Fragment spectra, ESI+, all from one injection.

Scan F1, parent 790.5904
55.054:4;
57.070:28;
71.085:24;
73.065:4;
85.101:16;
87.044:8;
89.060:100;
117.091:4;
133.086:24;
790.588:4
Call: Likely formula C39H80O14 ([M+NH4]+, ion C39H84NO14+).
Structure candidates for C39H80O14 [M+NH4]+, most likely first: CCCCCCCCCCCCCOCCOCCOCCOCCOCCOCCOCCOCCOCCOCCOCCOCCOCCO 0.26 | CC(C)CCCCCCCCCCOCCOCCOCCOCCOCCOCCOCCOCCOCCOCCOCCOCCOCCO 0.05 | other 0.69
Peak formulas, by exact mass: 57.070 = C4H9+ | 71.085 = C5H11+ | 73.065 = C4H9O+ | 85.101 = C6H13+ | 87.044 = C4H7O2+ | 89.060 = C4H9O2+ | 117.091 = C6H13O2+ | 133.086 = C6H13O3+ | 790.588 = precursor

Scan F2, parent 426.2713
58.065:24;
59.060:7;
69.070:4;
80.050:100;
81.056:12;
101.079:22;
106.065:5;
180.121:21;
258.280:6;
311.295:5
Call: By mass alone: 106.065 C7H8N+, 80.050 C5H6N+, 59.060 C2H7N2+, 58.065 C3H8N+. Formula: undetermined. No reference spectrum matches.

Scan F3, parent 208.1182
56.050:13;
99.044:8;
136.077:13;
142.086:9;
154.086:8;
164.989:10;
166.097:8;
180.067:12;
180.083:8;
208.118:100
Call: Likely formula C8H17NO5 ([M+H]+, ion C8H18NO5+).

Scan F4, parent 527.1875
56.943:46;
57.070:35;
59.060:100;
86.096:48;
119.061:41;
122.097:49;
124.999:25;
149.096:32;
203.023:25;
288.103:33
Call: By mass alone: 149.096 C10H13O+, 122.097 C8H12N+, 119.061 C7H7N2+, 86.096 C5H12N+, 59.060 C2H7N2+, 57.070 C4H9+. Formula: undetermined. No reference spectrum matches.

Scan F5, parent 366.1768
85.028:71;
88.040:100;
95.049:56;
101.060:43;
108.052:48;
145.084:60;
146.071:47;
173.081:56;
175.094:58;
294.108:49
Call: By mass alone: 146.071 C8H8N3+, 101.060 C5H9O2+, 88.040 C3H6NO2+, 85.028 C4H5O2+. Formula: undetermined. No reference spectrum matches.

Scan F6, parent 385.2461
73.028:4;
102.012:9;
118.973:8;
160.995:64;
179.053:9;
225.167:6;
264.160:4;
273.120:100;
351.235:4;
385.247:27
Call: Likely formula C19H36N4S2 ([M+H]+, ion C19H37N4S2+).
Structure candidates for C19H36N4S2 [M+H]+, most likely first: 4,6-bis(octylsulfanyl)-1,3,5-triazin-2-amine, CCCCCCCCSc1nc(N)nc(SCCCCCCCC)n1 0.23 | 6-(dioctylamino)-1H-1,3,5-triazine-2,4-dithione, CCCCCCCCN(CCCCCCCC)c1nc(=S)[nH]c(=S)[nH]1 0.09 | CCCCC(CC)CSc1nc(N)nc(SCC(CC)CCCC)n1 (in silico) 0.07 | 6-[bis(2-ethylhexyl)amino]-1H-1,3,5-triazine-2,4-dithione, CCCCC(CC)CN(CC(CC)CCCC)c1nc(=S)[nH]c(=S)[nH]1 0.03 | other 0.58
Peak formulas, by exact mass: 118.973 = C2H3N2S2+ | 225.167 = C14H25S+ | 273.120 = C11H21N4S2+ | 385.247 = precursor

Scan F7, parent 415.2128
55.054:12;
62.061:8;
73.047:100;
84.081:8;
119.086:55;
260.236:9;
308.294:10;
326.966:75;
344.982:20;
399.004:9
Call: By mass alone: 119.086 C9H11+, 84.081 C5H10N+, 55.054 C4H7+. Formula: undetermined. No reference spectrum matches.

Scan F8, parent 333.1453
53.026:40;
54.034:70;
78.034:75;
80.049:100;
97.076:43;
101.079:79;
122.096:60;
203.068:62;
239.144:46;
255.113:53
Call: By mass alone: 122.096 C8H12N+, 97.076 C5H9N2+, 80.049 C5H6N+, 78.034 C5H4N+, 54.034 C3H4N+. Formula: undetermined. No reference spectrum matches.

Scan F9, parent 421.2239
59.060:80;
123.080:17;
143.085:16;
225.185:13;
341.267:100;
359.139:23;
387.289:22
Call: Neutral losses: SO3 to 341.267. By mass alone: 143.085 C11H11+, 123.080 C8H11O+, 59.060 C2H7N2+. Formula: undetermined. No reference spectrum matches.

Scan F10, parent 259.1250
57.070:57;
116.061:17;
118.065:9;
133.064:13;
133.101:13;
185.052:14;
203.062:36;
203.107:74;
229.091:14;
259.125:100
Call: Neutral losses: C4H8 to 203.062. By mass alone: 133.101 C10H13+, 118.065 C8H8N+, 57.070 C4H9+. Formula: undetermined. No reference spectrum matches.

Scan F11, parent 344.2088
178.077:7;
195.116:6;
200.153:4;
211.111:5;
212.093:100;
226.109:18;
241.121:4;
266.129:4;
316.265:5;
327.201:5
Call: Formula: undetermined. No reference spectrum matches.

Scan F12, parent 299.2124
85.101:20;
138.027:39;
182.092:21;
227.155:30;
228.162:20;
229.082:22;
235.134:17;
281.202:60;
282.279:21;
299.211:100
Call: Neutral losses: H2O to 281.202. By mass alone: 85.101 C6H13+. Formula: undetermined. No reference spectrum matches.

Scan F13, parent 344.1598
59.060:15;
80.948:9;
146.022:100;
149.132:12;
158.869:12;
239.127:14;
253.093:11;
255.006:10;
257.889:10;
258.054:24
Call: By mass alone: 149.132 C11H17+, 59.060 C2H7N2+. Formula: undetermined. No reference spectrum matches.

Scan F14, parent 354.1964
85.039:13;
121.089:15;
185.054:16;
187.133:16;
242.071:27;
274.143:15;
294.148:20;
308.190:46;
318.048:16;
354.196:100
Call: Neutral losses: CH2O2 to 308.190. By mass alone: 85.039 C3H5N2O+. Formula: undetermined. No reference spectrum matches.

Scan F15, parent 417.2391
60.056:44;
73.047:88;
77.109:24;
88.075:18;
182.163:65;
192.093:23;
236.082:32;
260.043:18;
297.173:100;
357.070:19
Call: By mass alone: 88.075 C4H10NO+. Formula: undetermined. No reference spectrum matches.

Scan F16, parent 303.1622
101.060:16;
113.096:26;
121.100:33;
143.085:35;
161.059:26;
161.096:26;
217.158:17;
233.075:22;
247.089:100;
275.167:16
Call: Neutral losses: CO to 275.167. By mass alone: 143.085 C11H11+, 121.100 C9H13+, 113.096 C7H13O+, 101.060 C5H9O2+. Formula: undetermined. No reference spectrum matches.

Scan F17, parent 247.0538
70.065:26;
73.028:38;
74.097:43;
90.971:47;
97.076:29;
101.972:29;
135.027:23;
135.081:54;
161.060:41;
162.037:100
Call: Best ion formula, uncertain: C12H11N2O2S+.

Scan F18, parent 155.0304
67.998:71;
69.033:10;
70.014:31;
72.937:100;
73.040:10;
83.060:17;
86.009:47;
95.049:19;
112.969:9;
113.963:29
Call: Formula: undetermined. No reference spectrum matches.

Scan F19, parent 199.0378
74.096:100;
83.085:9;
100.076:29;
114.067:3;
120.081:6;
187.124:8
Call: By mass alone: 120.081 C8H10N+. Formula: undetermined. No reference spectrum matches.

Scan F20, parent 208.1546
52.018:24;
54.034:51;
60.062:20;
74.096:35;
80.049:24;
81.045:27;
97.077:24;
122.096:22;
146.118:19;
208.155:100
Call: Best ion formula, uncertain: C9H22NO4+.
Peak formulas, by exact mass: 52.018 = C3H2N+ | 54.034 = C3H4N+ | 74.096 = C4H12N+ | 80.049 = C5H6N+ | 122.096 = C8H12N+ (loss of CH10O4) | 146.118 = C7H16NO2+ (loss of C2H6O2) | 208.155 = precursor

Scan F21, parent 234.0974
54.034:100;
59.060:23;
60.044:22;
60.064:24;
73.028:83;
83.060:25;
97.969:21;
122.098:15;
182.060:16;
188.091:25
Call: Best ion formula, uncertain: C9H16NO6+.
Peak formulas, by exact mass: 54.034 = C3H4N+ | 60.044 = C2H6NO+ | 73.028 = C3H5O2+ | 188.091 = C8H14NO4+ (loss of CH2O2)

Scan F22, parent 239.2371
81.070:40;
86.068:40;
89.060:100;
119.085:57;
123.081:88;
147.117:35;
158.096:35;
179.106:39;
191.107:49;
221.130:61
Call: By mass alone: 81.070 C6H9+. Formula: undetermined. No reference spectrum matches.

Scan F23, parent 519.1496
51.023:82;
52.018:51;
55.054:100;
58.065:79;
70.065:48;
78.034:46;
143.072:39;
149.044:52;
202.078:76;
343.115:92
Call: By mass alone: 149.044 C5H9O5+, 78.034 C5H4N+, 70.065 C4H8N+, 58.065 C3H8N+, 55.054 C4H7+, 52.018 C3H2N+, 51.023 C4H3+. Formula: undetermined. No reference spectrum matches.

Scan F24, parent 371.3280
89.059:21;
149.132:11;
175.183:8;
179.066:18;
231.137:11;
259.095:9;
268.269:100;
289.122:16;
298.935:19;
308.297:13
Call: By mass alone: 149.132 C11H17+, 89.059 C4H9O2+. Formula: undetermined. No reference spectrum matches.

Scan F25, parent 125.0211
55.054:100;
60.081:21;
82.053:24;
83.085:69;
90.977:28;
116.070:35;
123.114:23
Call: Formula: undetermined. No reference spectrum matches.

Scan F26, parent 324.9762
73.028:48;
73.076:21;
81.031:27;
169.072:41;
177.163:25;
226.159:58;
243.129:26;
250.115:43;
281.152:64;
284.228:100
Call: By mass alone: 73.076 C3H9N2+, 73.028 C3H5O2+. Formula: undetermined. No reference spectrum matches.

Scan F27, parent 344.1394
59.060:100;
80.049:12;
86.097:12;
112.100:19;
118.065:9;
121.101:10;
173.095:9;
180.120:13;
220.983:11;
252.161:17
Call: By mass alone: 121.101 C9H13+, 118.065 C8H8N+, 86.097 C5H12N+, 80.049 C5H6N+, 59.060 C2H7N2+. Formula: undetermined. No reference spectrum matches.

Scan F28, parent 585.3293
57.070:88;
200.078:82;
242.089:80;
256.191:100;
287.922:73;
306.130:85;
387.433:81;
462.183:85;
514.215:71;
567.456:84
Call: By mass alone: 57.070 C4H9+. Formula: undetermined. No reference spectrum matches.

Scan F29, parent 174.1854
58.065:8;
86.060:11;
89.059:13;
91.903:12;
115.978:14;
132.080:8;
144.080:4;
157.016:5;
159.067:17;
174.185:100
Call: Likely formula C10H23NO ([M+H]+, ion C10H24NO+).

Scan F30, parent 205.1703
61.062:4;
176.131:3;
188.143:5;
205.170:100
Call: Likely formula C13H20N2 ([M+H]+, ion C13H21N2+).
Structure candidates for C13H20N2 [M+H]+, most likely first: 2-(4-piperidin-1-ylphenyl)ethanamine, NCCc1ccc(N2CCCCC2)cc1 0.14 | 4-(1,2,3,4-tetrahydroquinolin-6-yl)butan-1-amine, NCCCCc1ccc2c(c1)CCCN2 0.08 | other 0.78
Peak formulas, by exact mass: 176.131 = C11H16N2+• | 188.143 = C13H18N+ (loss of NH3) | 205.170 = precursor

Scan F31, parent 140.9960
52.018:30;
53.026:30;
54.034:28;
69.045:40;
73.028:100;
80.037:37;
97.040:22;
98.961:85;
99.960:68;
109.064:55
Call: By mass alone: 73.028 C3H5O2+, 52.018 C3H2N+. Formula: undetermined. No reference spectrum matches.

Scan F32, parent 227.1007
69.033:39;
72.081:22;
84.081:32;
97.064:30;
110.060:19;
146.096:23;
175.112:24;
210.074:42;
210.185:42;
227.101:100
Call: Neutral losses: NH3 to 210.074. By mass alone: 110.060 C6H8NO+, 84.081 C5H10N+, 72.081 C4H10N+. Formula: undetermined. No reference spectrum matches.

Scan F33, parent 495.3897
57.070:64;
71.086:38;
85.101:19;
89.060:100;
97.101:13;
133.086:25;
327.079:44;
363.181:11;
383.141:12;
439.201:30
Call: By mass alone: 133.086 C6H13O3+, 97.101 C7H13+, 89.060 C4H9O2+, 85.101 C6H13+, 71.086 C5H11+, 57.070 C4H9+. Formula: undetermined. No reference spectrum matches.

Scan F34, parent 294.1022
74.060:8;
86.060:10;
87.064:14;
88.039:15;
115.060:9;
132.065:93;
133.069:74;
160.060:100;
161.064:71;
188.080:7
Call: By mass alone: 132.065 C5H10NO3+, 88.039 C3H6NO2+, 86.060 C4H8NO+, 74.060 C3H8NO+. Formula: undetermined. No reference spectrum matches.
